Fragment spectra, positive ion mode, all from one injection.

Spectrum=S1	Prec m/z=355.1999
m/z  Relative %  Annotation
355.2021  25  C21H27N2O3+ precursor
293.2412  4
263.1727  4
263.1400  12
247.1459  4
241.0839  3
230.8425  5
226.9469  3
207.0912  3
160.0740  5
152.0925  3
144.0425  5
137.1305  4
134.0945  8
92.0566  6
91.0538  70  C7H7+
86.0961  100  C5H12N+
84.0797  14  C5H10N+
83.0865  2
ID: Best ion formula, uncertain: C21H27N2O3+. This scan alone may not settle the call. tR 18.4 min.

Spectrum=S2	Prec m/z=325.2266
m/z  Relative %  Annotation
325.2300  29  C21H29N2O+ precursor
307.1701  9
266.1662  7
251.1296  14  C17H17NO+•
234.1687  15
233.1663  25
231.2137  11
177.0156  9
164.1074  8  C10H14NO+ from *CC(=O)Nc1c(C)cccc1C
148.0468  8
135.1181  8
133.1004  7  C10H13+ (C11H16N2O lost)
123.1147  10
116.9937  8
98.9839  75
95.0497  11  C6H7O+
92.0585  10
91.0537  100  C7H7+ benzyl/tropylium
91.0017  10
86.0970  48  C5H12N+
69.0707  9  C5H9+
59.0607  10  C2H7N2+
ID: [M]+ of C21H29N2O, probably Denatonium, CC[N+](CC)(CC(=O)Nc1c(C)cccc1C)Cc1ccccc1. Class: Carboxylic acids and derivatives. tR 18.3 min.
Ranked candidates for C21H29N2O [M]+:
  0.85 Denatonium, CC[N+](CC)(CC(=O)Nc1c(C)cccc1C)Cc1ccccc1
  0.15 something else

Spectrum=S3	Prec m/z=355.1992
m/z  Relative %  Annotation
355.1996  21  C21H27N2O3+ precursor
264.1444  9
263.1504  6
248.1241  7
247.1435  7  C14H19N2O2+ (C7H8O lost)
195.1408  6
178.0876  5
169.0330  6
160.0792  8
149.1322  8  C11H17+
146.0609  5
135.0831  6
131.1211  5
107.0845  7  C8H11+
92.0567  15
91.0540  87  C7H7+
90.9755  7
87.0986  18
86.0965  100  C5H12N+
84.0788  12
58.0654  6  C3H8N+
56.0490  6  C3H6N+
ID: Best ion formula, uncertain: C21H27N2O3+. This scan alone may not settle the call. tR 18.4 min.

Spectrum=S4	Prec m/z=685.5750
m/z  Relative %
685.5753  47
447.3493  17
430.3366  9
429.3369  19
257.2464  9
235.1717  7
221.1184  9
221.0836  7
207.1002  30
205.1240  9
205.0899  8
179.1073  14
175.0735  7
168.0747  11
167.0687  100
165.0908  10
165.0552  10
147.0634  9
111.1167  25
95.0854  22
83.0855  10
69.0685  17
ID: Best ion formula, uncertain: C44H77O5+. This scan alone may not settle the call. tR 18.5 min.

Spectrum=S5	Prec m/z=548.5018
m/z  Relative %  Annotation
476.4422  4
476.4135  5
475.4136  18  C31H55O3+ (C4H11N lost)
421.3221  5
420.3515  12
419.3535  37
398.0000  4
297.0670  4
249.0785  5
219.1749  9
205.1233  15
167.0711  24
164.1155  6
163.1140  11
149.0593  58  C9H9O2+
108.0531  7
107.0486  100  C7H7O+
106.0696  4
103.0396  5  C4H7O3+
87.0977  6
80.9467  6
71.0857  4  C5H11+
ID: [M+NH4]+ of C35H62O3; probably Irganox 1076, CCCCCCCCCCCCCCCCCCOC(=O)CCc1cc(C(C)(C)C)c(O)c(C(C)(C)C)c1 or a near isomer. This scan alone may not settle the call. tR 18.5 min.
Ranked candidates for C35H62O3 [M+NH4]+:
  0.78 Irganox 1076, CCCCCCCCCCCCCCCCCCOC(=O)CCc1cc(C(C)(C)C)c(O)c(C(C)(C)C)c1
  0.22 something else

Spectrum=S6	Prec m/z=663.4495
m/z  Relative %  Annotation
663.4545  39  C42H64O4P+ precursor
608.3994  10
607.3941  20
552.3311  6
551.3259  18  C34H48O4P+ (C8H16 lost)
497.2632  8
496.2687  45
495.2658  100  C30H40O4P+ (C12H24 lost)
480.2519  4
441.2110  5
440.2090  17
439.2047  44
384.1409  6
383.1420  19
363.1730  5  C27H23O+
331.1904  7
327.0742  8
242.9302  5
205.0775  5
172.9783  5
158.9653  6
59.0592  4
ID: [M+H]+ of C42H63O4P, probably Tris(2,4-di-tert-butylphenyl)phosphate, CC(C)(C)c1ccc(OP(=O)(Oc2ccc(C(C)(C)C)cc2C(C)(C)C)Oc2ccc(C(C)(C)C)cc2C(C)(C)C)c(C(C)(C)C)c1. tR 18.4 min.
Ranked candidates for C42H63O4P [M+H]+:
  0.81 Tris(2,4-di-tert-butylphenyl)phosphate, CC(C)(C)c1ccc(OP(=O)(Oc2ccc(C(C)(C)C)cc2C(C)(C)C)Oc2ccc(C(C)(C)C)cc2C(C)(C)C)c(C(C)(C)C)c1
  0.19 something else

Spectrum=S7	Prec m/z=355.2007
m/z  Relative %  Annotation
355.2018  27  C21H27N2O3+ precursor
311.2191  7
297.1753  5
263.1410  12
247.1468  9  C19H19+ (C2H8N2O3 lost)
160.0763  4
147.0640  8
121.1050  8
112.0695  6
97.0761  5  C5H9N2+
91.0548  55  C7H7+
86.8923  3
86.1225  5
86.0964  100  C5H12N+
84.0802  17  C5H10N+
83.0529  8
48.9564  3
ID: Best ion formula, uncertain: C21H27N2O3+. This scan alone may not settle the call. tR 18.4 min.

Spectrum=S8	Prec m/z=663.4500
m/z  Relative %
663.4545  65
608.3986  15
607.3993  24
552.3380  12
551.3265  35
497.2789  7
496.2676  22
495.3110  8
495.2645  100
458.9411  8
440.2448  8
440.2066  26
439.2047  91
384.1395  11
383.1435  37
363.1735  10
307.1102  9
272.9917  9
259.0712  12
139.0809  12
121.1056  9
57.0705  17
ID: [M+H]+ of C42H63O4P, probably Tris(2,4-di-tert-butylphenyl)phosphate, CC(C)(C)c1ccc(OP(=O)(Oc2ccc(C(C)(C)C)cc2C(C)(C)C)Oc2ccc(C(C)(C)C)cc2C(C)(C)C)c(C(C)(C)C)c1. tR 18.3 min.

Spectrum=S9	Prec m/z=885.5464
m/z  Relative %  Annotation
885.5551  13  C55H73N4O6+ precursor
871.3131  7
858.5557  6
857.5804  6
808.8177  6
609.2665  18  C35H37N4O6+
608.2601  24
607.2540  100  C35H35N4O6+
606.2482  33  C35H34N4O6+•
575.2090  5
573.9623  5
549.2495  6  C33H33N4O4+
548.2406  34  C35H34NO5+
547.2297  54
536.9390  5
473.2049  6  C28H29N2O5+
470.9750  5
469.4459  5  C27H57N4O2+
452.3741  8  C27H50NO4+
258.1363  6
221.0410  6
83.0877  5
ID: Ion C55H73N4O6+, likely [M+H]+ of C55H72N4O6; structure open. tR 18.2 min.
Ranked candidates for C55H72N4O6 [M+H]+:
  0.30 C=CC1=C(C)C2=NC1=CC1=NC(=C(CC)C1=CO)C=c1[nH]c3c(c1C)C(=O)C(C(=O)OC)C=3C1=NC(=C2)C(C)C1CCC(=O)OCC=C(C)CCCC(C)CCCC(C)CCCC(C)C
  0.07 C=CC1=C(C)C2=NC1=CC1=NC(=CC3=NC4=C(C5=NC(=C2)C(C)C5CCC(=O)OCC=C(C)CCCC(C)CCCC(C)CCCC(C)C)C(O)(C(=O)OC)C(=O)C4=C3C)C(CC)=C1C
  0.04 C=CC1=C2C=C3N=C(C=c4[nH]c5c(c4C)C(=O)C(C(=O)OC)C=5C4=NC(=CC(=N2)C1=CO)C(C)C4CCC(=O)OCC=C(C)CCCC(C)CCCC(C)CCCC(C)C)C(CC)=C3C
  0.59 something else

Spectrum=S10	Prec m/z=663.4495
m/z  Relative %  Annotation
663.4582  32  C42H64O4P+ precursor
646.4851  5
608.4068  6
607.3932  18
552.4210  5
551.3293  15  C34H48O4P+ (C8H16 lost)
499.8968  5
498.2720  5
496.2715  22
495.2655  100  C30H40O4P+ (C12H24 lost)
440.2086  20
439.2025  78  C26H32O4P+
383.1396  23  C22H24O4P+
374.8432  5
363.1664  5
308.1158  5
240.9625  5
226.9528  6
101.0219  5
91.0556  5
90.0650  6
57.0698  13  C4H9+
ID: [M+H]+ of C42H63O4P; a weak lead is Tris(2,4-di-tert-butylphenyl)phosphate, CC(C)(C)c1ccc(OP(=O)(Oc2ccc(C(C)(C)C)cc2C(C)(C)C)Oc2ccc(C(C)(C)C)cc2C(C)(C)C)c(C(C)(C)C)c1 or something close to it. tR 18.5 min.
Ranked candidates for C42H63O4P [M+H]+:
  0.42 Tris(2,4-di-tert-butylphenyl)phosphate, CC(C)(C)c1ccc(OP(=O)(Oc2ccc(C(C)(C)C)cc2C(C)(C)C)Oc2ccc(C(C)(C)C)cc2C(C)(C)C)c(C(C)(C)C)c1
  0.07 tris(2,5-ditert-butylphenyl) phosphate, CC(C)(C)c1ccc(C(C)(C)C)c(OP(=O)(Oc2cc(C(C)(C)C)ccc2C(C)(C)C)Oc2cc(C(C)(C)C)ccc2C(C)(C)C)c1
  0.06 tris(2,6-ditert-butylphenyl) phosphate, CC(C)(C)c1cccc(C(C)(C)C)c1OP(=O)(Oc1c(C(C)(C)C)cccc1C(C)(C)C)Oc1c(C(C)(C)C)cccc1C(C)(C)C
  0.06 tris(2,3-ditert-butylphenyl) phosphate, CC(C)(C)c1cccc(OP(=O)(Oc2cccc(C(C)(C)C)c2C(C)(C)C)Oc2cccc(C(C)(C)C)c2C(C)(C)C)c1C(C)(C)C
  0.05 CC(C)(C)c1cc(OP(=O)(Oc2ccc(C(C)(C)C)cc2C(C)(C)C)Oc2ccc(C(C)(C)C)cc2C(C)(C)C)cc(C(C)(C)C)c1
  0.34 something else

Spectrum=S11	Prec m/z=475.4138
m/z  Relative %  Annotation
473.4315  8
381.1313  4
324.8145  5
319.1928  7
298.0152  7
283.1605  7
228.2037  6
222.1649  6
209.0808  8
205.1185  6
179.1376  9
177.1343  9
177.1125  7
167.0713  8
164.1178  8
163.1120  100  C11H15O+
149.0587  14  C9H9O2+
147.1149  7
133.9836  7
107.0488  16  C7H7O+
60.0745  9
59.0595  7
ID: Ion formula C31H55O3+; adduct and structure open. This scan alone may not settle the call. tR 18.2 min.
Ranked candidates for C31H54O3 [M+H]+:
  0.35 octadecyl 3-(3-tert-butyl-4-hydroxyphenyl)propanoate, CCCCCCCCCCCCCCCCCCOC(=O)CCc1ccc(O)c(C(C)(C)C)c1
  0.06 octadecan-2-yl 3-(3-tert-butyl-4-hydroxyphenyl)propanoate, CCCCCCCCCCCCCCCCC(C)OC(=O)CCc1ccc(O)c(C(C)(C)C)c1
  0.03 octadecyl 3-(4-tert-butyl-2-hydroxyphenyl)propanoate, CCCCCCCCCCCCCCCCCCOC(=O)CCc1ccc(C(C)(C)C)cc1O
  0.56 something else

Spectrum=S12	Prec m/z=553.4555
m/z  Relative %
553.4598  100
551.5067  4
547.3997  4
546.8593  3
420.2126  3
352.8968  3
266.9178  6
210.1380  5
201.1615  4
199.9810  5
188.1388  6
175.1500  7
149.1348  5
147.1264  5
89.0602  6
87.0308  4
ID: Ion formula C35H62NaO3+; adduct and structure open. This ion alone may not settle the call. tR 18.5 min.

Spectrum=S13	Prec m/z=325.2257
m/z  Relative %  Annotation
325.2256  21  C21H29N2O+ precursor
269.2206  4
234.1643  5
233.1660  39
189.1637  7  C14H21+ (C7H8N2O lost)
187.1084  5
175.9502  5
174.9887  7
148.1113  4
119.0968  7
99.0070  8
98.9840  36
92.0591  23
91.0535  100  C7H7+ benzyl/tropylium
89.0584  13
86.0970  54  C5H12N+
84.1017  5
84.0794  5
65.0381  10  C5H5+
56.0491  6  C3H6N+
ID: [M]+ of C21H29N2O, probably Denatonium, CC[N+](CC)(CC(=O)Nc1c(C)cccc1C)Cc1ccccc1. This scan alone may not settle the call. tR 18.3 min.
Ranked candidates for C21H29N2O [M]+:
  0.84 Denatonium, CC[N+](CC)(CC(=O)Nc1c(C)cccc1C)Cc1ccccc1
  0.16 something else

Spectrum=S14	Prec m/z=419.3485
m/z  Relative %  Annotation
284.1650  2
245.1382  3
222.9964  2
197.2177  2
185.0775  2
167.0703  3
155.1038  2
149.0597  17  C9H9O2+
149.0236  14
147.1156  2
133.0984  2
123.0955  2
121.0641  9  C8H9O+
114.0891  2
113.1309  2
107.0494  100  C7H7O+
102.1126  4
85.1002  2
71.0872  4
64.9770  2
58.0758  5
57.0703  10  C4H9+
ID: Ion C27H47O3+, likely [M+H]+ of C27H46O3; structure open. tR 18.5 min.
Ranked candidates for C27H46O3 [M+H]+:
  0.29 octadecyl 3-(4-hydroxyphenyl)propanoate, CCCCCCCCCCCCCCCCCCOC(=O)CCc1ccc(O)cc1
  0.71 something else

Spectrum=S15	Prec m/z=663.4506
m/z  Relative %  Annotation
663.4515  47  C42H64O4P+ precursor
608.3764  6
607.3938  27
606.6473  7
552.3355  7
551.3315  29
521.8012  9
496.2682  46
495.2650  66  C30H40O4P+ (C12H24 lost)
441.2023  6
440.2058  27
439.2022  100  C26H32O4P+
384.1457  16
383.2015  5
383.1372  19
377.0204  6
363.1753  8
327.0751  12
307.1105  11  C23H15O+
181.0824  5
127.0725  6
57.0695  18  C4H9+ from *C(C)(C)C
ID: [M+H]+ of C42H63O4P, probably Tris(2,4-di-tert-butylphenyl)phosphate, CC(C)(C)c1ccc(OP(=O)(Oc2ccc(C(C)(C)C)cc2C(C)(C)C)Oc2ccc(C(C)(C)C)cc2C(C)(C)C)c(C(C)(C)C)c1. tR 18.4 min.
Ranked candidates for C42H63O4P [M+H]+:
  0.80 Tris(2,4-di-tert-butylphenyl)phosphate, CC(C)(C)c1ccc(OP(=O)(Oc2ccc(C(C)(C)C)cc2C(C)(C)C)Oc2ccc(C(C)(C)C)cc2C(C)(C)C)c(C(C)(C)C)c1
  0.20 something else

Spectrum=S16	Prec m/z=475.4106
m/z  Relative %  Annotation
358.7921  10
343.8953  5
331.1207  6
269.9663  10
240.9673  9
205.1219  12  C13H17O2+
199.1313  15
196.0123  8
177.1322  12
164.1158  25
163.1104  100  C11H15O+
149.0592  30  C9H9O2+
133.9823  11
119.0851  10  C9H11+
107.0489  19  C7H7O+
89.0585  10
85.1012  8  C6H13+
71.0870  13
59.0599  7
57.0703  10  C4H9+
45.0330  14  C2H5O+
ID: Best ion formula, uncertain: C31H55O3+. tR 18.2 min.
Ranked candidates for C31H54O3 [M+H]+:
  0.13 octadecyl 3-(3-tert-butyl-4-hydroxyphenyl)propanoate, CCCCCCCCCCCCCCCCCCOC(=O)CCc1ccc(O)c(C(C)(C)C)c1
  0.87 something else

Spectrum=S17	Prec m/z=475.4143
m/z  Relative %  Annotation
421.3339  6
419.3439  5
363.1742  9
324.1571  6
289.1014  4
252.0453  6
210.1348  8
167.0698  38  C9H11O3+
163.1161  11
150.0612  6
149.0811  7
149.0583  92
114.0926  13
108.0492  6
107.0486  100  C7H7O+
104.1297  13
99.0811  8  C6H11O+
85.1017  6  C6H13+
71.0864  18
64.9816  6
57.0706  13  C4H9+
ID: Best ion formula, uncertain: C31H55O3+. This scan alone may not settle the call. tR 18.5 min.
Ranked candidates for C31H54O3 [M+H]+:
  0.30 octadecyl 3-(3-tert-butyl-4-hydroxyphenyl)propanoate, CCCCCCCCCCCCCCCCCCOC(=O)CCc1ccc(O)c(C(C)(C)C)c1
  0.70 something else

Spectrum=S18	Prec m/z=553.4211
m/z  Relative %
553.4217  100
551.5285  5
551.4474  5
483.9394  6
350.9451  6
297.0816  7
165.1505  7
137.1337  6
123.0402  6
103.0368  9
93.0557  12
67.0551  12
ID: Ion formula C34H58NaO4+; adduct and structure open. This ion alone may not settle the call. tR 18.3 min.

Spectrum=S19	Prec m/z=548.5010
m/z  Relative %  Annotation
476.4166  4
475.4084  15
423.1802  4
420.3533  9
419.3495  26  C27H47O3+ (C8H19N lost)
361.2257  4
245.2298  5
205.1252  5
167.1082  6
167.0695  34  C9H11O3+
163.1114  49  C11H15O+
150.0601  8
149.0599  32  C9H9O2+
136.0737  5
109.0554  7
108.0526  17
107.0485  100  C7H7O+
99.1177  5
85.1016  7  C6H13+
80.9468  4
57.0689  9  C4H9+
48.0275  5
ID: [M+NH4]+ of C35H62O3; probably Irganox 1076, CCCCCCCCCCCCCCCCCCOC(=O)CCc1cc(C(C)(C)C)c(O)c(C(C)(C)C)c1 or a near isomer. Class: Fatty Acyls. This scan alone may not settle the call. tR 18.5 min.
Ranked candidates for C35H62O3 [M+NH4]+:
  0.78 Irganox 1076, CCCCCCCCCCCCCCCCCCOC(=O)CCc1cc(C(C)(C)C)c(O)c(C(C)(C)C)c1
  0.22 something else

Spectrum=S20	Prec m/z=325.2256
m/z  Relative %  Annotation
325.2263  26  C21H29N2O+ precursor
277.2257  5
263.1309  8
234.1730  8
233.1651  29  C14H21N2O+ (C7H8 lost)
223.1014  7
208.9454  8
183.0982  8
166.0735  8
152.0936  7
152.0645  7
112.0759  6  C6H10NO+
105.0694  7  C8H9+ from *c1c(C)cccc1C
98.9835  54
92.0580  12
91.0539  100  C7H7+ benzyl/tropylium
86.0962  72  C5H12N+
86.0290  13
84.0798  5  C5H10N+
56.0507  7
ID: [M]+ of C21H29N2O, probably Denatonium, CC[N+](CC)(CC(=O)Nc1c(C)cccc1C)Cc1ccccc1. tR 18.3 min.
Ranked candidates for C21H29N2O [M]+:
  0.87 Denatonium, CC[N+](CC)(CC(=O)Nc1c(C)cccc1C)Cc1ccccc1
  0.13 something else

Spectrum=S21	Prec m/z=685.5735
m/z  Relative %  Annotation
685.5744  55  C44H77O5+ precursor
430.0900  11
429.0880  9
273.1783  8
257.2462  10  C16H33O2+
244.1434  11
233.1151  7
221.1120  9
215.1077  10
205.0837  12
195.1014  17  C11H15O3+
191.1063  14  C12H15O2+
181.0846  13  C10H13O3+
168.0718  9
167.0708  100  C9H11O3+
151.0728  21
132.9874  12
97.1019  18  C7H13+
90.9743  10
83.0855  11  C6H11+
81.0737  7
57.0688  9  C4H9+
ID: Best ion formula, uncertain: C44H77O5+. This scan alone may not settle the call. tR 18.5 min.

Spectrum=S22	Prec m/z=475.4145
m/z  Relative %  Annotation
407.0475  5
231.2075  8
211.1340  6
205.1206  11
197.0834  11
179.1060  5  C11H15O2+
177.1509  7
167.0703  7  C9H11O3+
163.1110  100  C11H15O+
150.0618  7
149.0735  8
149.0594  10  C9H9O2+
147.0769  8
133.0760  8
117.0697  9  C9H9+
107.0486  23  C7H7O+
86.1033  9
85.0997  15
57.0701  11  C4H9+
ID: Ion formula C31H55O3+; adduct and structure open. This scan alone may not settle the call. tR 18.3 min.
Ranked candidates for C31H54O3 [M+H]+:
  0.35 octadecyl 3-(3-tert-butyl-4-hydroxyphenyl)propanoate, CCCCCCCCCCCCCCCCCCOC(=O)CCc1ccc(O)c(C(C)(C)C)c1
  0.06 octadecan-2-yl 3-(3-tert-butyl-4-hydroxyphenyl)propanoate, CCCCCCCCCCCCCCCCC(C)OC(=O)CCc1ccc(O)c(C(C)(C)C)c1
  0.03 octadecyl 3-(4-tert-butyl-2-hydroxyphenyl)propanoate, CCCCCCCCCCCCCCCCCCOC(=O)CCc1ccc(C(C)(C)C)cc1O
  0.56 something else

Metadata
Source: Nepenthes x ventrata
Acquired on: Bruker Daltonics maXis series
Sample metadata: treatment: untreated (no prey); method: diluted 1:10 injection, positive mode; extract: non-polar (MTBE); time: 0 h; material: leaf blade
Data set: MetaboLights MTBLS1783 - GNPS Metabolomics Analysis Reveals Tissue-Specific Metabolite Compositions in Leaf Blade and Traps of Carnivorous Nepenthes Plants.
Keywords: GNPS Metabolomics MetaboLights
